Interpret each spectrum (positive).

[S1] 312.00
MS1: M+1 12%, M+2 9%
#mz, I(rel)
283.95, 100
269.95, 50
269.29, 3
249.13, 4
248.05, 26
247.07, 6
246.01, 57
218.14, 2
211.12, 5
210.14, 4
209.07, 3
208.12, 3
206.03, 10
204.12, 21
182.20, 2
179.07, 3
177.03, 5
Reads as inorganic or metal-containing ion. Elutes at 3.8 min. CE 35.

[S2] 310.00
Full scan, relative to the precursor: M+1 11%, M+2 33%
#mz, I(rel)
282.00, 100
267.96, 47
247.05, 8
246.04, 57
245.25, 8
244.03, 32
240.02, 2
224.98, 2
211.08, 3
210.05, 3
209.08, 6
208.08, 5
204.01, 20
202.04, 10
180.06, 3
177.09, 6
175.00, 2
Reads as inorganic or metal-containing ion. A better scan would help confirm this. Elutes at 3.8 min. CE 35.

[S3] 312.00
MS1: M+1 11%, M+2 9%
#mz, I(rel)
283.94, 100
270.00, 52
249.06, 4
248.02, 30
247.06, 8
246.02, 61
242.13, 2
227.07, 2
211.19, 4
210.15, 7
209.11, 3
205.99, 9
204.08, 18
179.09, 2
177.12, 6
Reads as metal adduct ion. A better scan would help confirm this. Elutes at 3.9 min. CE 35.

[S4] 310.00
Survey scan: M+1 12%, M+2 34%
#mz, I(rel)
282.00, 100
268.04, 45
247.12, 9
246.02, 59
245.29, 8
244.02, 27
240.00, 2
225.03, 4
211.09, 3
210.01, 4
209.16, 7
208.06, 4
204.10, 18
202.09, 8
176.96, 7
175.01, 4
Reads as inorganic or metal-containing ion. A better scan would help confirm this. Elutes at 3.9 min. CE 35.

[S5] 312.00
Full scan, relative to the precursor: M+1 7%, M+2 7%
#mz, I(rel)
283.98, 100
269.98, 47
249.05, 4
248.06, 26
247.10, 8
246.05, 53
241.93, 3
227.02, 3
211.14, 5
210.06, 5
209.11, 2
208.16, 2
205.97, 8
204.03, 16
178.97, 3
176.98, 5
Reads as inorganic or metal-containing ion. A better scan would help confirm this. Elutes at 3.9 min. CE 35.

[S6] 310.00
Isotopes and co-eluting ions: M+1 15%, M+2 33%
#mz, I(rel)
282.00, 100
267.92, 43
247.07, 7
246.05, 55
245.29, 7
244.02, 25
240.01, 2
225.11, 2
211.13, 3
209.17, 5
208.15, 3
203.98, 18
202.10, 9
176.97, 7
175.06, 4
Reads as inorganic or metal-containing ion. A better scan would help confirm this. Elutes at 3.9 min. CE 35.

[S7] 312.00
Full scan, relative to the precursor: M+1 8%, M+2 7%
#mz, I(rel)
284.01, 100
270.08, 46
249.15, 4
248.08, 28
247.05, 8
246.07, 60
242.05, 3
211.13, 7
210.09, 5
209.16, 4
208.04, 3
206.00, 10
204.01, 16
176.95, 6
Reads as inorganic or metal-containing ion. A better scan would help confirm this. Elutes at 3.9 min. CE 35.

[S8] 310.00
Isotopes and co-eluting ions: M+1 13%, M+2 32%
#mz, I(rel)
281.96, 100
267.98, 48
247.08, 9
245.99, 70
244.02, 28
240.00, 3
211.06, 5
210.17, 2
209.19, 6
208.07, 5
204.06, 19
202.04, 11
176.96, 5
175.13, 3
Reads as inorganic or metal-containing ion. A better scan would help confirm this. Elutes at 3.9 min. CE 35.

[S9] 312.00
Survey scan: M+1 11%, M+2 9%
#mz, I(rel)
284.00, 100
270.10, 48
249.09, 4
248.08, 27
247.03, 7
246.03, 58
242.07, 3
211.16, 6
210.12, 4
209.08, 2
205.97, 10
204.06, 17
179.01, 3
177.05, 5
Reads as inorganic or metal-containing ion. A better scan would help confirm this. Elutes at 3.9 min. CE 35.

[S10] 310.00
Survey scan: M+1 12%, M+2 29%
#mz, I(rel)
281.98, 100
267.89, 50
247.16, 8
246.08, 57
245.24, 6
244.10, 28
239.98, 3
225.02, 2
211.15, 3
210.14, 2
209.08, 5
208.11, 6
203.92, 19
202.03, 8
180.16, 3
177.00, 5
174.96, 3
Reads as inorganic or metal-containing ion. A better scan would help confirm this. Elutes at 4.0 min. CE 35.

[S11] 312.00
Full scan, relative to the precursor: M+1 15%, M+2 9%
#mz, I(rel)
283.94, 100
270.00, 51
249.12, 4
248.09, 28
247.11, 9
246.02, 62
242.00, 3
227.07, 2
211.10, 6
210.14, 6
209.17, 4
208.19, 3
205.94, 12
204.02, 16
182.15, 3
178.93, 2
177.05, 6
Reads as metal adduct ion. A better scan would help confirm this. Elutes at 4.0 min. CE 35.

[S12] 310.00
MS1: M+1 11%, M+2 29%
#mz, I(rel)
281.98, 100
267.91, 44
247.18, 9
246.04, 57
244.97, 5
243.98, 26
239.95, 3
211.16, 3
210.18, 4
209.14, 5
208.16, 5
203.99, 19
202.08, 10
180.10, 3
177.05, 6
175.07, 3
Reads as inorganic or metal-containing ion. A better scan would help confirm this. Elutes at 4.0 min. CE 35.

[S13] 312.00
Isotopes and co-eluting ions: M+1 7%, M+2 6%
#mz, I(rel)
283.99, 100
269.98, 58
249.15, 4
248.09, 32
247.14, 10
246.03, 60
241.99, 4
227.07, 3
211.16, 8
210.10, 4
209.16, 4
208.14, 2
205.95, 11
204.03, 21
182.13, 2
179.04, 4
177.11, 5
Reads as inorganic or metal-containing ion. A better scan would help confirm this. Elutes at 4.0 min. CE 35.

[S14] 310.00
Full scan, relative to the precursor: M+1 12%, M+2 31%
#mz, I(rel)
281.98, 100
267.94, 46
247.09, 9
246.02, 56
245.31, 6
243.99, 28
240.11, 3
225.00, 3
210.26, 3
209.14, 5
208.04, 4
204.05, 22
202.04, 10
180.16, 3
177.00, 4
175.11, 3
Reads as inorganic or metal-containing ion. Elutes at 4.0 min. CE 35.

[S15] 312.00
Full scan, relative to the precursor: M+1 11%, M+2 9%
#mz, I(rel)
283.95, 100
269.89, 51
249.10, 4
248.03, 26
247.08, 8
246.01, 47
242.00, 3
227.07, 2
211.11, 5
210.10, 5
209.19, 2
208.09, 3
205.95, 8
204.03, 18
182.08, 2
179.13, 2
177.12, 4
Reads as metal adduct ion. A better scan would help confirm this. Elutes at 4.0 min. CE 35.

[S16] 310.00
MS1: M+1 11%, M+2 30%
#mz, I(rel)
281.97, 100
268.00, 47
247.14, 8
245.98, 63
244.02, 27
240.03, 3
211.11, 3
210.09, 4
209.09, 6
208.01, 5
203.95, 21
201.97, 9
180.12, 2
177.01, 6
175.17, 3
Reads as inorganic or metal-containing ion. A better scan would help confirm this. Elutes at 4.0 min. CE 35.

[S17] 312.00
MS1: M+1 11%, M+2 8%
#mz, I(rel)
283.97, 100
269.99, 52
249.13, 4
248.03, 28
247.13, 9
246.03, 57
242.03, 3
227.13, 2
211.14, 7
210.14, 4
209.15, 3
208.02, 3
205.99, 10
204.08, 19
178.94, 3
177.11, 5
Reads as inorganic or metal-containing ion. A better scan would help confirm this. Elutes at 4.0 min. CE 35.

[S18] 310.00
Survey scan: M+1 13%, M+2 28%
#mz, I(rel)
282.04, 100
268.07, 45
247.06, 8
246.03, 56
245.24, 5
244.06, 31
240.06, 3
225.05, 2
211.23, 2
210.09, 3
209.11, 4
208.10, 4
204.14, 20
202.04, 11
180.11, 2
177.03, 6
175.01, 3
Reads as inorganic or metal-containing ion. A better scan would help confirm this. Elutes at 4.1 min. CE 35.

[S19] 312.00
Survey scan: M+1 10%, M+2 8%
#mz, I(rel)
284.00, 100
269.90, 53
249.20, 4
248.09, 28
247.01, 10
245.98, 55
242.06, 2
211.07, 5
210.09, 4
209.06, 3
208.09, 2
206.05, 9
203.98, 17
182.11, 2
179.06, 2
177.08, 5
Reads as inorganic or metal-containing ion. A better scan would help confirm this. Elutes at 4.1 min. CE 35.

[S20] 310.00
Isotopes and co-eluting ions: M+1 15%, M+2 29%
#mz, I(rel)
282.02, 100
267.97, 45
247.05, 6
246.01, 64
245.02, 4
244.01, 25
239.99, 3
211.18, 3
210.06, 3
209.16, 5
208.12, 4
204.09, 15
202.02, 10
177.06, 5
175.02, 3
Reads as inorganic or metal-containing ion. A better scan would help confirm this. Elutes at 4.1 min. CE 35.

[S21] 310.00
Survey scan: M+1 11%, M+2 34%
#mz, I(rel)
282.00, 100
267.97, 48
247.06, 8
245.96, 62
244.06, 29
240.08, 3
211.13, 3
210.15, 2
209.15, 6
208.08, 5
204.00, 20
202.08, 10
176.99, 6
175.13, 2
Reads as inorganic or metal-containing ion. A better scan would help confirm this. Elutes at 4.1 min. CE 35.

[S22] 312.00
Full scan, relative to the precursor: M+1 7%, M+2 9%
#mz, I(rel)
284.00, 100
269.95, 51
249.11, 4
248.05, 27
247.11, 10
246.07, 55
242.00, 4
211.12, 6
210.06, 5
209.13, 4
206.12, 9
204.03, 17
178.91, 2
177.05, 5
Reads as inorganic or metal-containing ion. A better scan would help confirm this. Elutes at 4.1 min. CE 35.

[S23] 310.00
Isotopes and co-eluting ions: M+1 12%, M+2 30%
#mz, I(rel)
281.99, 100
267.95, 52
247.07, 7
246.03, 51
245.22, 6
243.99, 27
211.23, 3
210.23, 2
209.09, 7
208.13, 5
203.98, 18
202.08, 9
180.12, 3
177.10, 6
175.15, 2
Reads as inorganic or metal-containing ion. A better scan would help confirm this. Elutes at 4.1 min. CE 35.

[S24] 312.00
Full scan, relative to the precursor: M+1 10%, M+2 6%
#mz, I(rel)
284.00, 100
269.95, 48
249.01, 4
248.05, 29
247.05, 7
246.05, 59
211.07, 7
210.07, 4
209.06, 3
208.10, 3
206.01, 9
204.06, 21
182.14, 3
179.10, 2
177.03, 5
Reads as inorganic or metal-containing ion. A better scan would help confirm this. Elutes at 4.1 min. CE 35.

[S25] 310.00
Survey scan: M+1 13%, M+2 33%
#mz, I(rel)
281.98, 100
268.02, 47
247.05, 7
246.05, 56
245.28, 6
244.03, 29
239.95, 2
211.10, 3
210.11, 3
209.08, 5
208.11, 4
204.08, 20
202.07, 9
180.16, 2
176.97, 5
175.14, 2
Reads as inorganic or metal-containing ion. A better scan would help confirm this. Elutes at 4.2 min. CE 35.

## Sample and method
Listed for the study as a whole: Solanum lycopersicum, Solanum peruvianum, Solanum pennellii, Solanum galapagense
Mass spectrometer: LTQ-FT (Thermo Fisher Scientific)
This injection: cultivar: Micro-Tom; tissue: fruit; organism: Solanum lycopersicum
Study: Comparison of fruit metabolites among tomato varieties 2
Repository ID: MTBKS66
